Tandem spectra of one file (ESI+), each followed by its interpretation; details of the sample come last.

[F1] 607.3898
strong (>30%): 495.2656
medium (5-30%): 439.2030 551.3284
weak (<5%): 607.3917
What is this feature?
Ion C38H56O4P+, likely [M+H]+ of C38H55O4P; structure open. (p = 0.88). It comes off at 21.1 min.
Assigned peaks: 439.2030 C26H32O4P+; 495.2656 C30H40O4P+; 551.3284 C34H48O4P+; 607.3917 precursor
Structure candidates for C38H55O4P [M+H]+, most likely first: CC(C)(C)c1ccc(OP(=O)(Oc2ccc(C(C)(C)C)cc2C(C)(C)C)Oc2ccc(C(C)(C)C)cc2C(C)(C)C)cc1 (in silico) (0.16); (2-tert-butylphenyl) bis(2,4-ditert-butylphenyl) phosphate, CC(C)(C)c1ccc(OP(=O)(Oc2ccccc2C(C)(C)C)Oc2ccc(C(C)(C)C)cc2C(C)(C)C)c(C(C)(C)C)c1 (0.04); something else (0.80)

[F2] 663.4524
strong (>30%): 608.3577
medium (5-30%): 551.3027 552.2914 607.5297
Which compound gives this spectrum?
The ion is C42H64O4P+. A better scan would help confirm this. Much of the strong signal is not assigned to this ion. It comes off at 21.2 min.

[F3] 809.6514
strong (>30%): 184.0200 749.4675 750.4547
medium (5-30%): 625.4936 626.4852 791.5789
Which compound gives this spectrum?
Best ion formula, uncertain: C47H90N2O6P+. A better scan would help confirm this. Much of the strong signal is not assigned to this ion. It comes off at 21.2 min.

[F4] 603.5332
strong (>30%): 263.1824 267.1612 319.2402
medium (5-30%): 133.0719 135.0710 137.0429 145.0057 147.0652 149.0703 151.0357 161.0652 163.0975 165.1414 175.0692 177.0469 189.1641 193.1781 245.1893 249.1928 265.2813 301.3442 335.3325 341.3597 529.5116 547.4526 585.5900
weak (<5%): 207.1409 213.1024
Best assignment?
Best ion formula, uncertain: C39H71O4+. It comes off at 21.2 min.

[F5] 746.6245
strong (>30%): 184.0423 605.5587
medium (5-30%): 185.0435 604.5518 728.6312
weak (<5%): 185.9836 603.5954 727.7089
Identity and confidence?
Best ion formula, uncertain: C42H86N2O6P+. The selected precursor is its M+1 isotope peak. It comes off at 21.3 min.

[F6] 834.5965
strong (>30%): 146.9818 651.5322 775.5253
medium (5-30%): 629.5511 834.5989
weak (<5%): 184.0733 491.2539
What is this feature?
Best ion formula, uncertain: C46H86NNaO8P+. Class: Glycerophospholipids. (p = 0.59). It comes off at 21.3 min.
Assigned peaks: 146.9818 C2H5NaO4P+; 629.5511 C41H73O4+; 775.5253 C43H77NaO8P+; 834.5989 precursor

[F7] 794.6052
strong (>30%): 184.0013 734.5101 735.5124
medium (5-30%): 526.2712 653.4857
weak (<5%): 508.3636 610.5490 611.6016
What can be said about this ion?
Best ion formula, uncertain: C46H85NO7P+. A better scan would help confirm this. Much of the strong signal is not assigned to this ion. It comes off at 21.5 min.

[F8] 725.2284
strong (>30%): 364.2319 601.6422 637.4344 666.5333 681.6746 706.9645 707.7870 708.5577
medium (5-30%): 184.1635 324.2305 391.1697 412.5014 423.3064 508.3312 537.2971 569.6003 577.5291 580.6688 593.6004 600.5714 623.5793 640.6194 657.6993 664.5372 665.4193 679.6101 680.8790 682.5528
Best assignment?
Best ion formula, uncertain: C33H41O18+. Much of the strong signal is not assigned to this ion. It comes off at 21.6 min.

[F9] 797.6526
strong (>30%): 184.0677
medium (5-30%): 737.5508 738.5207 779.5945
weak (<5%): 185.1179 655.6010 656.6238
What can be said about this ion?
Best ion formula, uncertain: C46H90N2O6P+. It comes off at 21.6 min.

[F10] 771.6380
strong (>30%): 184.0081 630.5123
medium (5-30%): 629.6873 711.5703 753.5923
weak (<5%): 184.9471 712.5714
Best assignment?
Best ion formula, uncertain: C44H88N2O6P+. A better scan would help confirm this. It comes off at 21.6 min.

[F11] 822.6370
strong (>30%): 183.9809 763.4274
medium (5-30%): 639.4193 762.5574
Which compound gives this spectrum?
Best ion formula, uncertain: C48H89NO7P+. A better scan would help confirm this. It comes off at 21.7 min.

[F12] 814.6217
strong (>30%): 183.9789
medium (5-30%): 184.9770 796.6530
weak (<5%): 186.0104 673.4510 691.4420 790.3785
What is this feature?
Tentatively the lipid PC 38:3 (C46H86NO8P, [M+H]+). The selected precursor is its M+2 isotope peak. (p = 0.53). It comes off at 21.8 min.

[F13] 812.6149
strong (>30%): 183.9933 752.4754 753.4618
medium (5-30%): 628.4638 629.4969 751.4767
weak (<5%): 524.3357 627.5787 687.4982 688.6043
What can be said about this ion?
Best ion formula, uncertain: C46H87NO8P+. A better scan would help confirm this. Much of the strong signal is not assigned to this ion. It comes off at 21.9 min.

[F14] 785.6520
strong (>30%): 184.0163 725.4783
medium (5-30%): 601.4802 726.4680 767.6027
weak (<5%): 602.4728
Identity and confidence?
Likely the lipid SM 40:2;O2 (C45H89N2O6P, [M+H]+). (p = 0.74). It comes off at 21.9 min.
Assigned peaks: 184.0163 C7H7NO3P+

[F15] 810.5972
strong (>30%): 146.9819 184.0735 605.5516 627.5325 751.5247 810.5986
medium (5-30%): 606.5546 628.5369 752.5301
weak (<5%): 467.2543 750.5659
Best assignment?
The ion is C44H86NNaO8P+. A better scan would help confirm this. (p = 0.93). It comes off at 21.9 min.
Assigned peaks: 146.9819 C2H5NaO4P+; 605.5516 C39H73O4+; 751.5247 C41H77NaO8P+; 810.5986 precursor

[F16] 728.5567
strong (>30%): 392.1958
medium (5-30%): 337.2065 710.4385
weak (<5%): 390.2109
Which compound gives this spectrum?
Best ion formula, uncertain: C41H79NO7P+. A better scan would help confirm this. (p = 0.80). It comes off at 22.0 min.

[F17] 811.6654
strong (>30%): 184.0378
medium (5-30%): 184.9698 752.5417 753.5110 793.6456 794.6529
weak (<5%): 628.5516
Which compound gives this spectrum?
Tentatively the lipid SM 40:0;O2 (C45H93N2O6P, [M+Na]+). A better scan would help confirm this. (p = 0.52). It comes off at 22.1 min.

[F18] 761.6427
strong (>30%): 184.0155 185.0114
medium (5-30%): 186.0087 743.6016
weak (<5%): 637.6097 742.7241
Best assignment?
Tentatively the lipid SM 38:1;O2 (C43H87N2O6P, [M+H]+). The selected precursor is its M+2 isotope peak. (p = 0.51). It comes off at 22.2 min.

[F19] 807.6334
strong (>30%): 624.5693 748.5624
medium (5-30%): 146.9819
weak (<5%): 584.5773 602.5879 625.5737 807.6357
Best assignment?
Tentatively the lipid SM 40:2;O2 (C45H89N2O6P, [M+Na]+). (p = 0.51). It comes off at 22.2 min.
Assigned peaks: 146.9819 C2H5NaO4P+; 748.5624 C42H80NNaO6P+; 807.6357 precursor

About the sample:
Sample origin: Homo sapiens
Mass spectrometer: LTQ Velos ETD
Sample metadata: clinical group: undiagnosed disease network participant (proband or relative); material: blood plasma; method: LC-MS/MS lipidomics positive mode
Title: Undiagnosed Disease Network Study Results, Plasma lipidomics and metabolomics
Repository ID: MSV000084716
